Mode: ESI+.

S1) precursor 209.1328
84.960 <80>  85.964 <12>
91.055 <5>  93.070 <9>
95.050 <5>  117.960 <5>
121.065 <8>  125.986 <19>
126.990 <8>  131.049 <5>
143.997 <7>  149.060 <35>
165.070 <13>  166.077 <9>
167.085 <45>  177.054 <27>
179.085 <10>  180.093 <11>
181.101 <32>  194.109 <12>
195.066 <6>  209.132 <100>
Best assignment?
Ion formula probably C16H17+. tR 334 s.

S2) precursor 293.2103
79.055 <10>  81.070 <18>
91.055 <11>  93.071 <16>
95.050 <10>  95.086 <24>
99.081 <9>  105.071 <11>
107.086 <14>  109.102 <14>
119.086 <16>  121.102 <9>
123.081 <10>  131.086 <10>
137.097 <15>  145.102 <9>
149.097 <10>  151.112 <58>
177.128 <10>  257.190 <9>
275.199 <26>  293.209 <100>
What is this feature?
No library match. No formula scored well. Neutral losses: 2 H2O to 257.190. By mass alone: 149.097 C10H13O+, 145.102 C11H13+, 137.097 C9H13O+, 131.086 C10H11+, 123.081 C8H11O+, 121.102 C9H13+, 119.086 C9H11+, 109.102 C8H13+, 107.086 C8H11+, 105.071 C8H9+, 99.081 C6H11O+, 95.086 C7H11+, 95.050 C6H7O+, 93.071 C7H9+, 91.055 C7H7+, 81.070 C6H9+, 79.055 C6H7+. tR 336 s.

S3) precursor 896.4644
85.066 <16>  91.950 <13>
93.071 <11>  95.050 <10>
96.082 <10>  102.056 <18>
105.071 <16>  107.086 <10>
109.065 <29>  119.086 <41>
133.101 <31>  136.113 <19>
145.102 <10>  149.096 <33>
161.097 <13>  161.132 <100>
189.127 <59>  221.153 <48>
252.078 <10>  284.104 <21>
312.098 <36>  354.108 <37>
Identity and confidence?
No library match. No formula scored well. By mass alone: 161.132 C12H17+, 145.102 C11H13+, 136.113 C9H14N+, 133.101 C10H13+, 119.086 C9H11+, 109.065 C7H9O+, 107.086 C8H11+, 105.071 C8H9+, 102.056 C4H8NO2+, 95.050 C6H7O+, 93.071 C7H9+, 85.066 C5H9O+. tR 353 s.

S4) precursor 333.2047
79.055 <9> [C6H7+]  81.070 <11> [C6H9+]
91.055 <10> [C7H7+]  93.070 <10> [C7H9+]
95.086 <11> [C7H11+]  97.065 <10> [C6H9O+]
105.070 <16> [C8H9+]  107.049 <7> [C7H7O+]
107.086 <11> [C8H11+]  109.101 <8> [C8H13+]
115.039 <7> [C5H7O3+]  117.070 <9> [C9H9+]
119.085 <14> [C9H11+]  129.070 <9> [C10H9+]
131.085 <11> [C10H11+]  133.101 <9> [C10H13+]
139.111 <13> [C9H15O+ (C9H15NaO3 lost)]  173.096 <7> [C12H13O+ (C6H17NaO3 lost)]
189.164 <8> [C14H21+ (C4H9NaO4 lost)]  283.205 <7>
315.232 <7>  333.203 <100> [C18H30NaO4+ precursor]
What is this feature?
Ion formula probably C18H30NaO4+. This ion alone may not settle the call. tR 354 s.

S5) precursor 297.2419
79.055 <22> [C6H7+]  81.070 <77> [C6H9+]
83.086 <22> [C6H11+]  85.102 <20> [C6H13+]
93.070 <29> [C7H9+]  95.086 <84> [C7H11+]
107.086 <28> [C8H11+ (C10H22O3 lost)]  109.102 <21> [C8H13+ (C10H20O3 lost)]
121.101 <28> [C9H13+ (C9H20O3 lost)]  123.117 <17> [C9H15+ (C9H18O3 lost)]
135.117 <34> [C10H15+ (C8H18O3 lost)]  149.133 <16> [C11H17+ (C7H16O3 lost)]
155.143 <22> [C10H19O+ (C8H14O2 lost)]  158.927 <25>
186.922 <25>  204.934 <18>
214.917 <49>  220.214 <18>
232.928 <100>  243.212 <18> [C18H27+ (3 H2O lost)]
261.220 <35> [C18H29O+ (2 H2O lost)]  279.232 <43> [C18H31O2+ (H2O lost)]
What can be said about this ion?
Ion formula C18H33O3+; adduct and structure open. tR 357 s.

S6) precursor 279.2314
79.055 <13> [C6H7+]  81.070 <92> [C6H9+ (C12H22O2 lost)]
93.070 <29> [C7H9+ (C11H22O2 lost)]  95.086 <100> [C7H11+ (C11H20O2 lost)]
107.086 <29> [C8H11+ (C10H20O2 lost)]  109.102 <36> [C8H13+ (C10H18O2 lost)]
119.086 <11> [C9H11+ (C9H20O2 lost)]  121.101 <25> [C9H13+ (C9H18O2 lost)]
123.117 <20> [C9H15+ (C9H16O2 lost)]  131.086 <13> [C10H11+ (C8H20O2 lost)]
135.117 <14> [C10H15+ (C8H16O2 lost)]  137.132 <13> [C10H17+ (C8H14O2 lost)]
145.102 <13> [C11H13+ (C7H18O2 lost)]  147.117 <12> [C11H15+ (C7H16O2 lost)]
149.023 <19>  149.133 <12> [C11H17+ (C7H14O2 lost)]
159.117 <16>  161.133 <12> [C12H17+ (C6H14O2 lost)]
173.133 <16>  219.057 <11>
243.211 <15> [C18H27+ (2 H2O lost)]  279.231 <22> [C18H31O2+ precursor]
Which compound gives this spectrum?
Likely the lipid FA 18:3 (C18H30O2, [M+H]+). tR 362 s.

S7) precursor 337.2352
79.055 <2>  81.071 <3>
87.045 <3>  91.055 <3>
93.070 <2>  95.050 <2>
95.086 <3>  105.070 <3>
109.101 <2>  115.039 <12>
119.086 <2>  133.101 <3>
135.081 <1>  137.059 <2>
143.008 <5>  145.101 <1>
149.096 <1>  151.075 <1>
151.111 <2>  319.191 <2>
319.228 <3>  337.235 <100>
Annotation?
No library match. No formula scored well. By mass alone: 145.101 C11H13+, 133.101 C10H13+, 119.086 C9H11+, 115.039 C5H7O3+, 109.101 C8H13+, 105.070 C8H9+, 95.086 C7H11+, 95.050 C6H7O+, 93.070 C7H9+, 91.055 C7H7+, 87.045 C4H7O2+, 81.071 C6H9+, 79.055 C6H7+. tR 366 s.

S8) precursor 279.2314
79.055 <15> [C6H7+]  81.070 <96> [C6H9+ (C12H22O2 lost)]
93.070 <26> [C7H9+ (C11H22O2 lost)]  95.086 <100> [C7H11+ (C11H20O2 lost)]
107.086 <16> [C8H11+ (C10H20O2 lost)]  109.101 <37> [C8H13+ (C10H18O2 lost)]
119.086 <9> [C9H11+ (C9H20O2 lost)]  121.102 <16> [C9H13+ (C9H18O2 lost)]
123.117 <18> [C9H15+ (C9H16O2 lost)]  131.086 <9> [C10H11+ (C8H20O2 lost)]
133.102 <6> [C10H13+ (C8H18O2 lost)]  135.117 <14> [C10H15+ (C8H16O2 lost)]
137.133 <11> [C10H17+ (C8H14O2 lost)]  147.117 <7> [C11H15+ (C7H16O2 lost)]
149.024 <9>  149.133 <10> [C11H17+ (C7H14O2 lost)]
159.117 <8>  173.132 <13>
187.149 <7>  243.211 <10> [C18H27+ (2 H2O lost)]
261.221 <10> [C18H29O+ (H2O lost)]  279.232 <32> [C18H31O2+ precursor]
Identity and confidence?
Likely the lipid FA 18:3 (C18H30O2, [M+H]+). tR 373 s.

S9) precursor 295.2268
79.055 <26> [C6H7+]  81.070 <43> [C6H9+]
83.086 <27> [C6H11+]  90.977 <100>
91.055 <23> [C7H7+]  93.070 <31> [C7H9+]
95.086 <41> [C7H11+]  97.102 <18> [C7H13+ (C11H18O3 lost)]
105.070 <18> [C8H9+ (C10H22O3 lost)]  107.086 <26> [C8H11+ (C10H20O3 lost)]
109.101 <35> [C8H13+ (C10H18O3 lost)]  111.081 <42> [C7H11O+ (C11H20O2 lost)]
121.101 <27> [C9H13+ (C9H18O3 lost)]  133.101 <28> [C10H13+ (C8H18O3 lost)]
135.117 <21> [C10H15+ (C8H16O3 lost)]  137.096 <26> [C9H13O+ (C9H18O2 lost)]
147.117 <19> [C11H15+ (C7H16O3 lost)]  158.964 <45>
165.128 <20> [C11H17O+ (C7H14O2 lost)]  259.206 <19> [C18H27O+ (2 H2O lost)]
277.216 <82> [C18H29O2+ (H2O lost)]  295.227 <26> [C18H31O3+ precursor]
What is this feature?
Ion formula C18H31O3+; adduct and structure open. tR 379 s.

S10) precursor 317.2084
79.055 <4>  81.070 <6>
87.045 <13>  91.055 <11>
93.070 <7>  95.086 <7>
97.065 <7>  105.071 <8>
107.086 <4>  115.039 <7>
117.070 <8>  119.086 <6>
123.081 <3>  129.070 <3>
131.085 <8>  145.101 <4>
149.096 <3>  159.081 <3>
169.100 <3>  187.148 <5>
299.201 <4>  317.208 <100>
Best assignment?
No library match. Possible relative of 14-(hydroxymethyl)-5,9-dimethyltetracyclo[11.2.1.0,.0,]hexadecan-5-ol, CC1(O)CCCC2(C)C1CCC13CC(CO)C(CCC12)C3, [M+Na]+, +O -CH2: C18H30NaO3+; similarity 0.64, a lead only. Candidate ion formulas, none certain: C18H30NaO3+, score 0.48; C15H29N2O5+, score 0.17. By mass alone: 119.086 C9H11+, 117.070 C9H9+, 115.039 C5H7O3+, 107.086 C8H11+, 105.071 C8H9+, 97.065 C6H9O+, 95.086 C7H11+, 93.070 C7H9+, 91.055 C7H7+, 87.045 C4H7O2+, 81.070 C6H9+, 79.055 C6H7+. tR 385 s.

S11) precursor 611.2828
258.776 <6>  284.798 <6>
311.103 <18> [C17H15N2O4+]  313.117 <71> [C12H17N4O6+]
341.134 <10> [C27H17+]  343.222 <22>
371.068 <7> [C21H11N2O5+]  372.313 <6>
465.227 <9>  538.253 <7>
556.522 <7>  567.294 <18> [C34H39N4O4+ (CO2 lost)]
587.176 <8>  611.287 <100> [C35H39N4O6+ precursor]
Which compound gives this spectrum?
Likely formula C35H38N4O6 ([M+H]+, ion C35H39N4O6+). Class: Tetrapyrroles and derivatives. A better scan would help confirm this. tR 389 s.

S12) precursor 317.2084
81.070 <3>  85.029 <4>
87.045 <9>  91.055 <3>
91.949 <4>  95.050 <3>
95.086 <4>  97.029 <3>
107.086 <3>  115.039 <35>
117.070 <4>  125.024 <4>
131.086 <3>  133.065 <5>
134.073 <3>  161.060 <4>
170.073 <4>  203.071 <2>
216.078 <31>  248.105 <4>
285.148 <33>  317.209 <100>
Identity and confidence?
Ion formula C18H30NaO3+; adduct and structure open. This ion alone may not settle the call. tR 391 s.

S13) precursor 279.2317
79.055 <10> [C6H7+]  81.070 <57> [C6H9+ (C12H22O2 lost)]
91.055 <9> [C7H7+ (C11H24O2 lost)]  93.070 <16> [C7H9+ (C11H22O2 lost)]
95.086 <52> [C7H11+ (C11H20O2 lost)]  99.081 <15> [C6H11O+ (C12H20O lost)]
105.070 <8> [C8H9+ (C10H22O2 lost)]  107.086 <13> [C8H11+ (C10H20O2 lost)]
109.101 <27> [C8H13+ (C10H18O2 lost)]  119.086 <11> [C9H11+ (C9H20O2 lost)]
121.101 <13> [C9H13+ (C9H18O2 lost)]  123.117 <12> [C9H15+ (C9H16O2 lost)]
127.112 <11> [C8H15O+ (C10H16O lost)]  131.086 <7> [C10H11+ (C8H20O2 lost)]
135.117 <13> [C10H15+ (C8H16O2 lost)]  147.117 <18> [C11H15+ (C7H16O2 lost)]
149.023 <100>  165.127 <11> [C11H17O+ (C7H14O lost)]
173.132 <7>  243.210 <7> [C18H27+ (2 H2O lost)]
261.221 <11> [C18H29O+ (H2O lost)]  279.231 <35> [C18H31O2+ precursor]
Best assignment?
Ion formula C18H31O2+; adduct and structure open. Class: Fatty Acyls. tR 412 s.

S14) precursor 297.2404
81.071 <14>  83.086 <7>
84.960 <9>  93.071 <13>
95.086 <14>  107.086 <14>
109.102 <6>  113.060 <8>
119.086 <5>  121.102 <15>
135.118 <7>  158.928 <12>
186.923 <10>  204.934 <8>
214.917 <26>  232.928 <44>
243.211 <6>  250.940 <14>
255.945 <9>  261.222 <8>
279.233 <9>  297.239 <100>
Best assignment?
Reads as inorganic or metal-containing ion. A better scan would help confirm this. tR 446 s.

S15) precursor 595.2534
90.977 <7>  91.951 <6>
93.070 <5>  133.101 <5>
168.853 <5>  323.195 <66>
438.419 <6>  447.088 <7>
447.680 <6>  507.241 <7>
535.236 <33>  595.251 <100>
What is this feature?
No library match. No formula scored well. Neutral losses: C2H4O2 to 535.236. By mass alone: 133.101 C10H13+, 93.070 C7H9+. tR 479 s.

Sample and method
Species: Stachytarpheta cayennensis
Acquired on: Q Exactive
Extract: methanol-water (4:1)
Latitude and longitude as deposited: 21.64 N, 158.07 W
Method: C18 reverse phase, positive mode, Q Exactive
Material: plant
Project: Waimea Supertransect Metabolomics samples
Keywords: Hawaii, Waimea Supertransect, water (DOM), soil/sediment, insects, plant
